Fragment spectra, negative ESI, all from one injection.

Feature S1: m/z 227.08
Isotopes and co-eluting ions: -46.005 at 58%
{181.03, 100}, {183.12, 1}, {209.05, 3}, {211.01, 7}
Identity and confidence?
Best ion formula, uncertain: C7H15O8-. This ion alone may not settle the call. Retention 25.8 min. CE 35.

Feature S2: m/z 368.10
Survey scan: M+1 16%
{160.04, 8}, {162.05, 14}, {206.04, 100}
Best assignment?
The ion is C16H18NO9-. This scan alone may not settle the call. Retention 25.9 min. CE 35.

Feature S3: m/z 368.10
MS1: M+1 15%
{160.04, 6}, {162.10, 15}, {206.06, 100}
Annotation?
The ion is C16H18NO9-. This scan alone may not settle the call. Retention 26.0 min. CE 35.

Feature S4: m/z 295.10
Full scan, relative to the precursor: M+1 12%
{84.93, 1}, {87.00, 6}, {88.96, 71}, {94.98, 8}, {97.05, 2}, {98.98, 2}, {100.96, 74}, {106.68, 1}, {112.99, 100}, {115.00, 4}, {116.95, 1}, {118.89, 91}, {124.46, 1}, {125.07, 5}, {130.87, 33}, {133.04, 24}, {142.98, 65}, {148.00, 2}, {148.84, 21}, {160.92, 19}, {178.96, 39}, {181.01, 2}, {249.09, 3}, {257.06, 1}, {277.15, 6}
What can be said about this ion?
The ion is C11H19O9-. This scan alone may not settle the call. Retention 26.1 min. CE 35.

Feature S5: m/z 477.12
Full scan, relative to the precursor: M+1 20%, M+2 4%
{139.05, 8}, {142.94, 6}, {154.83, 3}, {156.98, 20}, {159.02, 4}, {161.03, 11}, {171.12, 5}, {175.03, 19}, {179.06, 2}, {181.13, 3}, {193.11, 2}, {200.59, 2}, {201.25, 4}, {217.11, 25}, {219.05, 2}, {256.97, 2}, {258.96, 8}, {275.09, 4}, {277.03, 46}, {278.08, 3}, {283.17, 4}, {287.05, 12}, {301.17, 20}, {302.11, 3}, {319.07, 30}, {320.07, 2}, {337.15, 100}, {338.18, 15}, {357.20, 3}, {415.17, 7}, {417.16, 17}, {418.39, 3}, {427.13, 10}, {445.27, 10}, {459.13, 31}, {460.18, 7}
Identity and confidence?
Best ion formula, uncertain: C19H25O14-. This scan alone may not settle the call. Retention 26.3 min. CE 35.

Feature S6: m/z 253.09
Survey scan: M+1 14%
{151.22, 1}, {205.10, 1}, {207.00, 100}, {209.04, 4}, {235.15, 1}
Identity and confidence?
Best ion formula, uncertain: C9H17O8-. This scan alone may not settle the call. Retention 26.5 min. CE 35.

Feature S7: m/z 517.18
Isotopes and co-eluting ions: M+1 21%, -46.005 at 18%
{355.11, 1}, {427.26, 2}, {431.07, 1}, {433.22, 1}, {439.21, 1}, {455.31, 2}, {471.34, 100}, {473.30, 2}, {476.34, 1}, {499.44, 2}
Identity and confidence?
Best ion formula, uncertain: C19H33O16-. This scan alone may not settle the call. Retention 26.7 min. CE 35.

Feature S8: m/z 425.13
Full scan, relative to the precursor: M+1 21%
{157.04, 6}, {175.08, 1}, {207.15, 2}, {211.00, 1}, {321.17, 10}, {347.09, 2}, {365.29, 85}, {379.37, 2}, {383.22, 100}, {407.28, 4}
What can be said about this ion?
Best ion formula, uncertain: C14H24F3O11-. This ion alone may not settle the call. Retention 26.9 min. CE 35.

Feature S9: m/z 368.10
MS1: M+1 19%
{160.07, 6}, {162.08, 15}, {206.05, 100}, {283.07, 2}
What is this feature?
The ion is C16H18NO9-. This scan alone may not settle the call. Retention 26.9 min. CE 35.

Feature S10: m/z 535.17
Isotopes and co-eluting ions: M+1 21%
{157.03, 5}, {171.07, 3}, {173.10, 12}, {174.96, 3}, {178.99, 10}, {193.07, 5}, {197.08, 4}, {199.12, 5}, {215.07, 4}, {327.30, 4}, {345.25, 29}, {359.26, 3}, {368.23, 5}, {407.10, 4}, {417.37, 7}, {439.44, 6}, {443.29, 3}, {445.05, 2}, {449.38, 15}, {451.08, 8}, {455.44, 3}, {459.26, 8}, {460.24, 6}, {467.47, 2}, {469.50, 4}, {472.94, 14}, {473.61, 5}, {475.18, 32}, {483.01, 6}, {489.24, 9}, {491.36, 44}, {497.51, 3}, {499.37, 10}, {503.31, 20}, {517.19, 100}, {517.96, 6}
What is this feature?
Best ion formula, uncertain: C22H31O15-. This ion alone may not settle the call. Retention 26.9 min. CE 35.

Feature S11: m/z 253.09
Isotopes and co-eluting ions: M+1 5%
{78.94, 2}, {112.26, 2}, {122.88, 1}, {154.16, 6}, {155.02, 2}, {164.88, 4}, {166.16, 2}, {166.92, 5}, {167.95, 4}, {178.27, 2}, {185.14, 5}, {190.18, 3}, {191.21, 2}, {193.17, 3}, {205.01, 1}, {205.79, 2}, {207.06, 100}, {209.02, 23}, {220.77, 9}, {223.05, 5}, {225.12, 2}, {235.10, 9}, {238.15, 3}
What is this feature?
Best ion formula, uncertain: C9H17O8-. This scan alone may not settle the call. Retention 27.4 min. CE 35.

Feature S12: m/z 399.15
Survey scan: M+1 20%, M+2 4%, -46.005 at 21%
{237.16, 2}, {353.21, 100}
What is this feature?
The ion is C15H27O12-. This ion alone may not settle the call. Retention 27.5 min. CE 35.

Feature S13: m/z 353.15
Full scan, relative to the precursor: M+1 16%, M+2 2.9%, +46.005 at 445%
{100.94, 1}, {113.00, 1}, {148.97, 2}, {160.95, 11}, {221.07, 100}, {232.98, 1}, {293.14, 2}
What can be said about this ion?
Best ion formula, uncertain: C14H25O10-. This scan alone may not settle the call. Retention 27.7 min. CE 35.

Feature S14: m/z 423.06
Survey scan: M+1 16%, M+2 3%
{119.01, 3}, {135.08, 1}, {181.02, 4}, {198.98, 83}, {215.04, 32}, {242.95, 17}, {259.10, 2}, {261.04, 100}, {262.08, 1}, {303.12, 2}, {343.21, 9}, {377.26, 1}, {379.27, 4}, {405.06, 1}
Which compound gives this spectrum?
The ion is C15H19O12S-. This scan alone may not settle the call. Retention 28.0 min. CE 35.

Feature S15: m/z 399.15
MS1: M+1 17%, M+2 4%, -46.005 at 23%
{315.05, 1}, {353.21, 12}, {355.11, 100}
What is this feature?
Best ion formula, uncertain: C15H27O12-. This ion alone may not settle the call. Retention 28.0 min. CE 35.

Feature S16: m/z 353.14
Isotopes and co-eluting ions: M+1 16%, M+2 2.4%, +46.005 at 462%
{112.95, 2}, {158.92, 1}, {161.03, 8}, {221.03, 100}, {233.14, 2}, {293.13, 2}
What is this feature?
Best ion formula, uncertain: C14H25O10-. This scan alone may not settle the call. Retention 28.1 min. CE 35.

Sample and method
Listed for the study as a whole: Petroselinum crispum, blank sample
Mass spectrometer: LTQ-FT (Thermo Fisher Scientific)
Sample metadata: tissue: root; treatment: cultivation shelf grown; organism: Petroselinum crispum; cultivar: Paramount
Dataset: LC-MS analysis of parsley
